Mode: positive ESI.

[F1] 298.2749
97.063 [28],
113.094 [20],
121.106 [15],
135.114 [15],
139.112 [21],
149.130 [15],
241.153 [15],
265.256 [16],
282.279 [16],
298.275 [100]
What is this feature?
Best ion formula, uncertain: C18H36NO2+. Much of the strong signal is not assigned to this ion. Eluted at 4.1 min.

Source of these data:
Study organism: Homo sapiens
MS platform: maXis
Method: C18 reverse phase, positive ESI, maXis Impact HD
Material: culture supernatant
Strain: Bacteroides fragilis CL07T12C05
Extract: SPE, 100% methanol elution
Medium: tryptic soy broth
Setting: anaerobic
Data set: HMP cultures full set
